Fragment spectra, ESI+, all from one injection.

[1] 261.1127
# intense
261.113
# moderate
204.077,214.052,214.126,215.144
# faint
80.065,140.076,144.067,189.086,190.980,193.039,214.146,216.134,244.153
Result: Best ion formula, uncertain: C15H17O4+. A better scan would help confirm this. It comes off at 0.8 min.

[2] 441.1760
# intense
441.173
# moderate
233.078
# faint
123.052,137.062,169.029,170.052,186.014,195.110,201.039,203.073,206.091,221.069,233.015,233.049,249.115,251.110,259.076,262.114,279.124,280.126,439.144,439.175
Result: Neutral losses: C6H10O5 to 279.124. Formula: undetermined. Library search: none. It comes off at 2.3 min.

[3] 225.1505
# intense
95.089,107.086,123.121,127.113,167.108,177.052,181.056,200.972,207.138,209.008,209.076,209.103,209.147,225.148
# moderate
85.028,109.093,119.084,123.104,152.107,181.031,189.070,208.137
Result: Best ion formula, uncertain: C13H21O3+. A better scan would help confirm this. It comes off at 2.3 min.

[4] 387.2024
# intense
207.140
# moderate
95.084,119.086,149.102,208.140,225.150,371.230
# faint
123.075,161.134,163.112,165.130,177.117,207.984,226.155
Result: Best ion formula, uncertain: C19H31O8+. Much of the strong signal is not assigned to this ion. It comes off at 2.4 min.

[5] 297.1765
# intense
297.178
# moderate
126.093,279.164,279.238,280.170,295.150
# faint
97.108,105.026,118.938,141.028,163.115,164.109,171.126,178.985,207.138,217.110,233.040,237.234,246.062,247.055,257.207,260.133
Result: Small ions: 141.028 C5H5N2O3+. Formula: undetermined. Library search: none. It comes off at 2.8 min.

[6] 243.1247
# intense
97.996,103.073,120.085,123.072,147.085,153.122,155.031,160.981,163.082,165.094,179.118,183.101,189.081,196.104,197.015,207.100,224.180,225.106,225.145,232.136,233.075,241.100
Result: Best ion formula, uncertain: C12H19O5+. A better scan would help confirm this. Much of the strong signal is not assigned to this ion. It comes off at 2.8 min.

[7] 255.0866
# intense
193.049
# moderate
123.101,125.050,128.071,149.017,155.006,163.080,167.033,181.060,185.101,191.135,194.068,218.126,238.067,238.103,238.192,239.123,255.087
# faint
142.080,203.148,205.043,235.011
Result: The ion is C12H15O6+. A better scan would help confirm this. Much of the strong signal is not assigned to this ion. It comes off at 2.8 min.

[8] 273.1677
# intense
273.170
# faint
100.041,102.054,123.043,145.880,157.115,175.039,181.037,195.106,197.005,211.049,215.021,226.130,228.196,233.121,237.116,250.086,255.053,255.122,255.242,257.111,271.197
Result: Formula: undetermined. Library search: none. It comes off at 2.9 min.

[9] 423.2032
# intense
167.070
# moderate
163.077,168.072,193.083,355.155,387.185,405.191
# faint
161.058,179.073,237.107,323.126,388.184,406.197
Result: Tentatively 5,5'-Dimethoxysecoisolariciresinol, COc1cc(CC(CO)C(CO)Cc2cc(OC)c(O)c(OC)c2)cc(OC)c1O (C22H30O8, [M+H]+). Confidence 0.56. It comes off at 3.0 min.
Ranked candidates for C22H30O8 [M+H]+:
- 5,5'-Dimethoxysecoisolariciresinol, COc1cc(CC(CO)C(CO)Cc2cc(OC)c(O)c(OC)c2)cc(OC)c1O, p=0.56
- none of these, p=0.44
Peak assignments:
- 405.191 C22H29O7+ (H2O lost)
- 387.185 C22H27O6+ (2 H2O lost)
- 355.155 C21H23O5+ (CH8O3 lost)
- 323.126 C20H19O4+ (C2H12O4 lost)
- 167.070 C9H11O3+

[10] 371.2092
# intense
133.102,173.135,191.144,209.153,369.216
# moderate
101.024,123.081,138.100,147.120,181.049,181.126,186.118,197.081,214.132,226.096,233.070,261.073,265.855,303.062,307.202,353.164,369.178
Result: Best ion formula, uncertain: C19H31O7+. A better scan would help confirm this. Much of the strong signal is not assigned to this ion. It comes off at 3.0 min.

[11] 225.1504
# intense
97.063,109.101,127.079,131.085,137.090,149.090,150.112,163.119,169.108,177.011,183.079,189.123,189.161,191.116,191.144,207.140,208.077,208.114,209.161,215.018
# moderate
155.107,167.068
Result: Best ion formula, uncertain: C13H21O3+. A better scan would help confirm this. It comes off at 3.1 min.

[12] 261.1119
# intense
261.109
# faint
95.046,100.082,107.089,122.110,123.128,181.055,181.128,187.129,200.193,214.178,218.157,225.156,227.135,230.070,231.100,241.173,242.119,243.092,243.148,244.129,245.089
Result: Best ion formula, uncertain: C13H18NaO4+. Another ion of the same compound would help confirm this. It comes off at 3.4 min.

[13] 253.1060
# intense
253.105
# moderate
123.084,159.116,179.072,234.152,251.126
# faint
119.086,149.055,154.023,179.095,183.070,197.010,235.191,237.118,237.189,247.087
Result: Best ion formula, uncertain: C11H18NaO5+. Another ion of the same compound would help confirm this. It comes off at 3.4 min.

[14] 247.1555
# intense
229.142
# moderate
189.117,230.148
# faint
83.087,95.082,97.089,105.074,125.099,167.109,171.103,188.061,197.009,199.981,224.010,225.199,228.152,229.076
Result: Small ions: 83.087 C6H11+. Formula candidates: C12H23O5+ (score 0.27, explains 26%). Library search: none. It comes off at 3.5 min.

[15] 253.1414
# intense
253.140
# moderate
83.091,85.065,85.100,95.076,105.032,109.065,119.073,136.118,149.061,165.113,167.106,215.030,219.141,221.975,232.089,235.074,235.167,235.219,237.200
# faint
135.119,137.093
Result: Best ion formula, uncertain: C12H22NaO4+. Another ion of the same compound would help confirm this. It comes off at 3.8 min.

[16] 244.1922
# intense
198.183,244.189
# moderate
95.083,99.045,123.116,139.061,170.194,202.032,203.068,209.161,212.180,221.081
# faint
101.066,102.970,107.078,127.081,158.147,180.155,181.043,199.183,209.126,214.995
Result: Best ion formula, uncertain: C13H26NO3+. A better scan would help confirm this. Much of the strong signal is not assigned to this ion. It comes off at 3.8 min.

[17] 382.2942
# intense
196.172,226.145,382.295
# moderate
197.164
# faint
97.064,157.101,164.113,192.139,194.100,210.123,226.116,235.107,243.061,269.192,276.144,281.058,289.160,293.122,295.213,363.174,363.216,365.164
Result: Best ion formula, uncertain: C22H40NO4+. A better scan would help confirm this. It comes off at 4.6 min.

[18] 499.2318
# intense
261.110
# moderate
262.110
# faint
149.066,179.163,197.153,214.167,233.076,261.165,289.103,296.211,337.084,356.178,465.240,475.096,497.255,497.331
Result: Best ion formula, uncertain: C26H36NaO8+. Another ion of the same compound would help confirm this. Confidence 0.56. It comes off at 4.7 min.
Peak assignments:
- 289.103 C14H18NaO5+
- 261.165 C20H21+
- 233.076 C11H14NaO4+

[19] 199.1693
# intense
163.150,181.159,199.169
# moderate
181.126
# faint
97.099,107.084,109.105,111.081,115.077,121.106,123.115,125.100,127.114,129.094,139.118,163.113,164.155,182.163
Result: Likely gamma-Dodecalactone, CCCCCCCCC1CCC(=O)O1 or a close isomer (C12H22O2, [M+H]+). Confidence 0.80. It comes off at 4.8 min.
Ranked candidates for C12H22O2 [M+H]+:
- 5-Dodecanolide, CCCCCCCC1CCCC(=O)O1, p=0.25
- gamma-Dodecalactone, CCCCCCCCC1CCC(=O)O1, p=0.12
- 9-butyloxonan-2-one, CCCCC1CCCCCCC(=O)O1, p=0.04
- none of these, p=0.59
Peak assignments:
- 199.169 C12H23O2+ precursor
- 181.159 C12H21O+ (H2O lost)
- 163.150 C12H19+ (2 H2O lost)
- 115.077 C6H11O2+ (C6H12 lost)
- 111.081 C7H11O+ (C5H12O lost)
- 107.084 C8H11+ (C4H12O2 lost)

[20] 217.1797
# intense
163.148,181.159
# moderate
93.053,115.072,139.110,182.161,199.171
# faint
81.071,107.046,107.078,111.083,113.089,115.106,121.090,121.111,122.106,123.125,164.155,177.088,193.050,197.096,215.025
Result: C12H25O3+; most likely C12H24O3 as [M+H]+. No structure assigned. Confidence 0.81. It comes off at 4.9 min.
Ranked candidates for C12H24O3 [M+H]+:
- 10-hydroxylauric acid, CCC(O)CCCCCCCCC(=O)O, p=0.12
- hydroxydodecanoate, CC(O)CCCCCCCCCC(=O)O, p=0.05
- none of these, p=0.83
Peak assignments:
- 199.171 C12H23O2+ (H2O lost)
- 181.159 C12H21O+ (2 H2O lost)
- 163.148 C12H19+ (3 H2O lost)
- 139.110 C9H15O+ (C3H10O2 lost)
- 93.053 C3H9O3+ (C9H16 lost)
- 81.071 C6H9+ (C6H16O3 lost)

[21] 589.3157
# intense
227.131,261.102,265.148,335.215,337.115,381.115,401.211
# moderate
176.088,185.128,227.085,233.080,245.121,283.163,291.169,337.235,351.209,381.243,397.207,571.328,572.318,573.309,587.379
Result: Best ion formula, uncertain: C29H49O12+. A better scan would help confirm this. Much of the strong signal is not assigned to this ion. It comes off at 5.1 min.

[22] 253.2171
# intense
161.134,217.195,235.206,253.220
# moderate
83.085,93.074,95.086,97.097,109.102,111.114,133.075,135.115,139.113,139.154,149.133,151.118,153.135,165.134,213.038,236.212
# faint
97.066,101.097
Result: Neutral losses: H2O to 235.206, 2 H2O to 217.195. Formula candidates: C16H29O2+ (score 0.73, explains 49%). Under C16H29O2+: main product ions: 235.206 C16H27O+, 217.195 C16H25+, 149.133 C11H17+, 139.113 C9H15O+, 109.102 C8H13+, 101.097 C6H13O+, 97.066 C6H9O+, 95.086 C7H11+, 83.085 C6H11+. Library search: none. It comes off at 5.5 min.

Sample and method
Organism or sample type: Homo sapiens
MS platform: maXis
Preparation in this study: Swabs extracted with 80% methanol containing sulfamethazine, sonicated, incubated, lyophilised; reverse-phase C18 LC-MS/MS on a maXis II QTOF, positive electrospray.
Treatment: decomposition of donor body outdoors
Clinical group: deceased
Material: skin swab
Method: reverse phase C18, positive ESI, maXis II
Extract: 80% methanol
Title: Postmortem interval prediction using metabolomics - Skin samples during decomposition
